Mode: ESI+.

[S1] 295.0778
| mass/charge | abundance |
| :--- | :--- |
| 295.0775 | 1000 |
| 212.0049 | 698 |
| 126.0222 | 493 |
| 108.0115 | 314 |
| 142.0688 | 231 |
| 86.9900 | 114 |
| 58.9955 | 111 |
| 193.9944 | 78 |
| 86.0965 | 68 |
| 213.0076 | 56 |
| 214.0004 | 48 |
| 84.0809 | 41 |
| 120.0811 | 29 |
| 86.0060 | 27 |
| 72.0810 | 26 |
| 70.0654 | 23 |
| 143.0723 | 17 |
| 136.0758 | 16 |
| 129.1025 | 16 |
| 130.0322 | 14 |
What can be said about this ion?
C10H19N2O4S2+; most likely C10H18N2O4S2 as [M+H]+. No structure assigned. Likely class: Carboxylic acids and derivatives. Estimated probability 0.81. Retention time: 121 s.
Candidates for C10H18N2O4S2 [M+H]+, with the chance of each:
CCC(C)C1=NC(C(=O)NCCS(=O)(=O)O)CS1, p=48%
none of these, p=52%

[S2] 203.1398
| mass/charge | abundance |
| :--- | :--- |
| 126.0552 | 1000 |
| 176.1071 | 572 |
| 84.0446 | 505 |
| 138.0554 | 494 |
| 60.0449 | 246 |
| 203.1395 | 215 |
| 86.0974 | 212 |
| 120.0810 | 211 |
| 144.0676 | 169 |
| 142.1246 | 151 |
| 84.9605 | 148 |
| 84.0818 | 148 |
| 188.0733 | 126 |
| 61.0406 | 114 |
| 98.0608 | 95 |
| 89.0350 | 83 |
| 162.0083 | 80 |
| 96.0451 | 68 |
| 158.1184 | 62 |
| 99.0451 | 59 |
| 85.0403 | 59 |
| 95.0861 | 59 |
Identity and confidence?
Neutral losses: C3H9N to 144.0676. Best ion formula, uncertain: C9H19N2O3+. Estimated probability 0.50. Retention time: 122 s.

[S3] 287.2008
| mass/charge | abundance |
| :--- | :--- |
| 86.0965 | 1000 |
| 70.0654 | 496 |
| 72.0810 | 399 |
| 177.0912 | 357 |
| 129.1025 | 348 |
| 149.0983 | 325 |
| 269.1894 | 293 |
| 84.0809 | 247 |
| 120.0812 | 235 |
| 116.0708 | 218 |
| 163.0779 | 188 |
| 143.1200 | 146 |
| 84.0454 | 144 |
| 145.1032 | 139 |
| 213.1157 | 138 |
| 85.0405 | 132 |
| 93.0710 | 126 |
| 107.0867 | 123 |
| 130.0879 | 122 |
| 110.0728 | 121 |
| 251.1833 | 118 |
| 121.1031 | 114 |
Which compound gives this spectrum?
Neutral losses: H2O to 269.1894. Small ions: 86.0965 C5H12N+, 84.0809 C5H10N+, 84.0454 C4H6NO+, 72.0810 C4H10N+, 70.0654 C4H8N+. Commonly read as 86.0965 (leucine or isoleucine immonium), 84.0809 (lysine or pipecolate immonium), 70.0654 (proline immonium), though other structures fit. Retention time: 122 s.

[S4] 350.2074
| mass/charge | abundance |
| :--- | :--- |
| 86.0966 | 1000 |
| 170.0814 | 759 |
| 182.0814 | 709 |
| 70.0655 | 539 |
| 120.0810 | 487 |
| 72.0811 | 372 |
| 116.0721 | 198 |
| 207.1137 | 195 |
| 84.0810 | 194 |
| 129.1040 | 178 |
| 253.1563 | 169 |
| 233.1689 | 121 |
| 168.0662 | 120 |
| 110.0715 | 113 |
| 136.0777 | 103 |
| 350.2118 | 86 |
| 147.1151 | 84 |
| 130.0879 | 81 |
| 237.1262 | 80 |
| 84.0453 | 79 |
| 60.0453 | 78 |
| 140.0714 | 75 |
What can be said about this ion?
C18H28N3O4+; most likely C18H27N3O4 as [M+H]+. No structure assigned. Estimated probability 0.97. Retention time: 123 s.
Candidates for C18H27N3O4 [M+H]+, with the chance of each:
Leu-Ala-Phe, CC(C)CC(N)C(=O)NC(C)C(=O)NC(Cc1ccccc1)C(=O)O, p=10%
Ile-Ala-Phe, CCC(C)C(N)C(=O)NC(C)C(=O)NC(Cc1ccccc1)C(=O)O, p=3%
none of these, p=87%

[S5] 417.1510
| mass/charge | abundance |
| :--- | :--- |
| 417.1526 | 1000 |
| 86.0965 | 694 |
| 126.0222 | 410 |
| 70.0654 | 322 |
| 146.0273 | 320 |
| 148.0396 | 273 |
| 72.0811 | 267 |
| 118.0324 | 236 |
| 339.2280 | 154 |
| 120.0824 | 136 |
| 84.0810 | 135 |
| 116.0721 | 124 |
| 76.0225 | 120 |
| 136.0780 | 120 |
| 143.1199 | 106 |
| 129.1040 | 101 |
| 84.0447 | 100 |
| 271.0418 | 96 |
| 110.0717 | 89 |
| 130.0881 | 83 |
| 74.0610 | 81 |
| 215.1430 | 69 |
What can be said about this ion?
Small ions: 86.0965 C5H12N+, 84.0810 C5H10N+, 84.0447 C4H6NO+, 72.0811 C4H10N+, 70.0654 C4H8N+. Commonly read as 86.0965 (leucine or isoleucine immonium), 84.0810 (lysine or pipecolate immonium), 70.0654 (proline immonium), though other structures fit. Candidate ion formulas, none certain: C18H29N2O5S2+ (score 0.08, explains 72%). Retention time: 123 s.

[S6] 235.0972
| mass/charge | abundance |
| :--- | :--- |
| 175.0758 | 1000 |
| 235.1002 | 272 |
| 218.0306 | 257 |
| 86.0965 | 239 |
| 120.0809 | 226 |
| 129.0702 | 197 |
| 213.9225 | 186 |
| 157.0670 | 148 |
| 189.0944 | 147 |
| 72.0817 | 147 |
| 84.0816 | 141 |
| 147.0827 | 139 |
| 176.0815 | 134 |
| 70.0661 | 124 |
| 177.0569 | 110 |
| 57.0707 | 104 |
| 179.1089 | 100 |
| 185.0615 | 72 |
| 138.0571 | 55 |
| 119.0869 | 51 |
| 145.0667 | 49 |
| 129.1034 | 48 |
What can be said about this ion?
Neutral losses: C2H4O2 to 175.0758. Small ions: 129.0702 C10H9+, 86.0965 C5H12N+, 84.0816 C5H10N+, 72.0817 C4H10N+, 70.0661 C4H8N+. Commonly read as 86.0965 (leucine or isoleucine immonium), though other structures fit. Retention time: 123 s.

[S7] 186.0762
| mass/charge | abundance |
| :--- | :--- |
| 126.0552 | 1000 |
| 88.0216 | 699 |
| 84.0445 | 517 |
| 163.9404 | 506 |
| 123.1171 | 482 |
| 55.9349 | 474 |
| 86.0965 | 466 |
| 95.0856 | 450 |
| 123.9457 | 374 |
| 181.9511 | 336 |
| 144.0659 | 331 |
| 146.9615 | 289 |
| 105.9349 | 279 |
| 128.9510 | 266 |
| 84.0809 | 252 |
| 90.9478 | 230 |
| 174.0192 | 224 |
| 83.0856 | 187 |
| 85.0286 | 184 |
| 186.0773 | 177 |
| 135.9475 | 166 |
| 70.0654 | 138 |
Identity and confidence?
Neutral losses: C2H2O to 144.0659, C2H4O2 to 126.0552. Ion formula C8H12NO4+; adduct and structure open. Some main peaks are unassigned, so the spectrum may be mixed. Retention time: 124 s.

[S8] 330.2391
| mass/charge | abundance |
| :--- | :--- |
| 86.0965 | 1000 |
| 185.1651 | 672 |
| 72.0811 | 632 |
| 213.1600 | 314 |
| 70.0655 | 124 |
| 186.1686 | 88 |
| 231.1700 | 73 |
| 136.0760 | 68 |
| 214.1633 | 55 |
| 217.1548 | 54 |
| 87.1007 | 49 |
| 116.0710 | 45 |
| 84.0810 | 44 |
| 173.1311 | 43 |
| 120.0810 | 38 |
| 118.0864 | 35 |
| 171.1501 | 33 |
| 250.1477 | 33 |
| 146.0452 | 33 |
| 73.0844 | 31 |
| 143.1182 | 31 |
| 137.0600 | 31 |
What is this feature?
Peaks explained: 185.1651 C10H21N2O+, 86.0965 C5H12N+, 72.0811 C4H10N+. C16H32N3O4+; most likely C16H31N3O4 as [M+H]+. No structure assigned. Likely class: Polypeptides. Estimated probability 0.99. Retention time: 124 s.
Candidates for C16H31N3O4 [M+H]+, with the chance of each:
Leu-Val-Val, CC(C)CC(N)C(=O)NC(C(=O)NC(C(=O)O)C(C)C)C(C)C, p=11%
Ile-Val-Val, CCC(C)C(N)C(=O)NC(C(=O)NC(C(=O)O)C(C)C)C(C)C, p=5%
Val-Ile-Val, CCC(C)C(NC(=O)C(N)C(C)C)C(=O)NC(C(=O)O)C(C)C, p=5%
Val-Leu-Val, CC(C)CC(NC(=O)C(N)C(C)C)C(=O)NC(C(=O)O)C(C)C, p=3%
none of these, p=76%

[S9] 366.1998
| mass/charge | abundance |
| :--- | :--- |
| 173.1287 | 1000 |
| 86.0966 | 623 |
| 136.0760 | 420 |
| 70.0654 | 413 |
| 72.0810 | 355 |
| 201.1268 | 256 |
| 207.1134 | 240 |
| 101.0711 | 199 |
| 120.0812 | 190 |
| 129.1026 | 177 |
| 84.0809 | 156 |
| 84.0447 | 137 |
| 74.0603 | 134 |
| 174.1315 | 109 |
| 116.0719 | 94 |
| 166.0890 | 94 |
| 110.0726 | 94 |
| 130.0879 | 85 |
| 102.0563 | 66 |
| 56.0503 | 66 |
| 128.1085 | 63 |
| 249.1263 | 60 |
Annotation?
Tentatively Ala-Tyr-Ile, CCC(C)C(NC(=O)C(Cc1ccc(O)cc1)NC(=O)C(C)N)C(=O)O or a related isomer (C18H27N3O5, [M+H]+). Estimated probability 0.52. Retention time: 125 s.

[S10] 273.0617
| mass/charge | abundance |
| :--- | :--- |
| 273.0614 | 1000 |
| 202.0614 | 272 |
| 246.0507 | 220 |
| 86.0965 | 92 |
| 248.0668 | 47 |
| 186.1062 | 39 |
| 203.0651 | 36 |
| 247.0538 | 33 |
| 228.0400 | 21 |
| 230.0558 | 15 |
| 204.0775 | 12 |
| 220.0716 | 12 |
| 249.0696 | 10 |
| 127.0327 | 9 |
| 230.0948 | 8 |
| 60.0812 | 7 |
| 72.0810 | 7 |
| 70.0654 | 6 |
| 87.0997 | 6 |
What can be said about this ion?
Neutral losses: HCN to 246.0507. C12H9N4O4+; most likely C12H8N4O4 as [M+H]+. No structure assigned. Likely class: Pteridines and derivatives. Estimated probability 0.89. Retention time: 126 s.
Candidates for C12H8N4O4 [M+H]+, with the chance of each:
5-methyl-[1,3]benzodioxolo[5,6-g]pteridine-7,9-dione, Cn1c2nc(=O)[nH]c(=O)c-2nc2cc3c(cc21)OCO3, p=11%
7-methyl-2,4-dioxo-1H-benzo[g]pteridine-8-carboxylic acid, Cc1cc2nc3c(=O)[nH]c(=O)[nH]c3nc2cc1C(=O)O, p=8%
8-methyl-2,4-dioxo-1H-benzo[g]pteridine-7-carboxylic acid, Cc1cc2nc3[nH]c(=O)[nH]c(=O)c3nc2cc1C(=O)O, p=7%
none of these, p=74%

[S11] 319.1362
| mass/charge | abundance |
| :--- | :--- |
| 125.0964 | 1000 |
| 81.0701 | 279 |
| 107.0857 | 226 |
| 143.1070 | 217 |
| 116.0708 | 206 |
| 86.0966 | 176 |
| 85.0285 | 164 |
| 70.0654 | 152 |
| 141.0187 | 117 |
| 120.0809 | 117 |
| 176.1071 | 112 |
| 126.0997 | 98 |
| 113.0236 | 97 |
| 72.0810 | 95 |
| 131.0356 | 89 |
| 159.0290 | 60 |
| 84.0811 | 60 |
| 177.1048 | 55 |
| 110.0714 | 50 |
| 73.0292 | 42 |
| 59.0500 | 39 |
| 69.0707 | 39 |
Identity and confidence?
Small ions: 116.0708 C5H10NO2+, 107.0857 C8H11+, 86.0966 C5H12N+, 85.0285 C4H5O2+, 81.0701 C6H9+. Commonly read as 86.0966 (leucine or isoleucine immonium), though other structures fit. Retention time: 126 s.

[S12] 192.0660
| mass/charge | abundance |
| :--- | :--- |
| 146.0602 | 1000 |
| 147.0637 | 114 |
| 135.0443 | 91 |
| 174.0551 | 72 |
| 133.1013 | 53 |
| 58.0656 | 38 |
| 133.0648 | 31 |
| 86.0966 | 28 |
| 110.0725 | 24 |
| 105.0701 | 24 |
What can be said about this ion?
Neutral losses: CH2O2 to 146.0602. Peaks explained: 146.0602 C9H8NO+, 135.0443 C8H7O2+. Tentatively 5-hydroxyindole-3-acetic acid, O=C(O)Cc1c[nH]c2ccc(O)cc12 (C10H9NO3, [M+H]+). Likely class: Indoles and derivatives. Estimated probability 0.55. Retention time: 126 s.
Candidates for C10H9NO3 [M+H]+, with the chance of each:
5-hydroxyindole-3-acetic acid, O=C(O)Cc1c[nH]c2ccc(O)cc12, p=55%
(2-oxo-2,3-dihydro-1H-indol-3-yl)acetic acid, O=C(O)CC1C(O)=Nc2ccccc21, p=7%
none of these, p=38%

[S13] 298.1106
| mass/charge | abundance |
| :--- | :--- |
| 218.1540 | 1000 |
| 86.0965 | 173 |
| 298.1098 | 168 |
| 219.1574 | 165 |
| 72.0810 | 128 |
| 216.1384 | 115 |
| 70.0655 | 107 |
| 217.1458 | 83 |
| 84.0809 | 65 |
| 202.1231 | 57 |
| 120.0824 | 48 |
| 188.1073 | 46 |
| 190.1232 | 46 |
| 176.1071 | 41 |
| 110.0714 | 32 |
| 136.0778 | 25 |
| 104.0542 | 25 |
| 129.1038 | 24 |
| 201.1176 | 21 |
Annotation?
Neutral losses: SO3 to 218.1540. Small ions: 86.0965 C5H12N+, 84.0809 C5H10N+, 72.0810 C4H10N+, 70.0655 C4H8N+. Commonly read as 86.0965 (leucine or isoleucine immonium), though other structures fit. Candidate ion formulas, none certain: C14H20NO4S+ (score 0.45, explains 75%). Retention time: 127 s.

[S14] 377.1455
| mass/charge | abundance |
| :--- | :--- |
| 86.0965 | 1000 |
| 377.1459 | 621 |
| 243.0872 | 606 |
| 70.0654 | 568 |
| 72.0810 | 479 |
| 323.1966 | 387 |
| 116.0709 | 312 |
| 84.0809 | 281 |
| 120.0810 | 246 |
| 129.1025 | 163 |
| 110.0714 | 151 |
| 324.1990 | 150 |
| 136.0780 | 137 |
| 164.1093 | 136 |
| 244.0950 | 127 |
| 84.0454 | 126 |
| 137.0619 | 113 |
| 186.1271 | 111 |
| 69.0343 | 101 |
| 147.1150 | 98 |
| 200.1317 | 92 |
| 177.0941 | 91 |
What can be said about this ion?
Likely Riboflavin, Cc1cc2nc3c(=O)[nH]c(=O)nc-3n(CC(O)C(O)C(O)CO)c2cc1C (C17H20N4O6, [M+H]+). Likely class: Pteridines and derivatives. Estimated probability 0.79. Retention time: 127 s.
Candidates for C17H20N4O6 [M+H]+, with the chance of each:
Riboflavin, Cc1cc2nc3c(=O)[nH]c(=O)nc-3n(CC(O)C(O)C(O)CO)c2cc1C, p=79%
Cc1cc2nc3[nH]c(=O)n(CC(O)C(O)C(O)CO)c(=O)c3nc2cc1C, p=4%
none of these, p=17%

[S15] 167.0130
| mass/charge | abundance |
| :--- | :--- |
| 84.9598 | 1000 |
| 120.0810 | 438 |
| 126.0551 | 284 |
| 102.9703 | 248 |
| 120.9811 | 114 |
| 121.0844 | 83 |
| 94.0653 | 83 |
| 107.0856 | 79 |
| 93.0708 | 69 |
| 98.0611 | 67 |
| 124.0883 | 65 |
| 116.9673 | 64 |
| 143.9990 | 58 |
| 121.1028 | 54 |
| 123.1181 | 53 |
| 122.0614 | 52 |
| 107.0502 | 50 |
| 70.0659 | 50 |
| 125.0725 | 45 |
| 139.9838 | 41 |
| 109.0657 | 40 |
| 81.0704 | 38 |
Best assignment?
Probably not a sample metabolite as such: calcium adduct ion, CaC5H7N2O2+. This scan alone may not settle the call. Estimated probability 0.84. Retention time: 128 s.

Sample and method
Sample origin: Mus musculus
MS platform: Q-Exactive
Preparation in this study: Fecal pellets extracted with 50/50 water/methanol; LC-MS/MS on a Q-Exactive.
Time: collection 16
Treatment: room air control
Setting: On counter
Medium: high-fat diet
Cage: 3
Extract: 50/50 water/methanol
Latitude and longitude as deposited: 32.84 N, 117.26 W
Genotype: LDLR knockout
Material: feces
Dose: 8 weeks
Data set: Mouse Fecal Metabolites
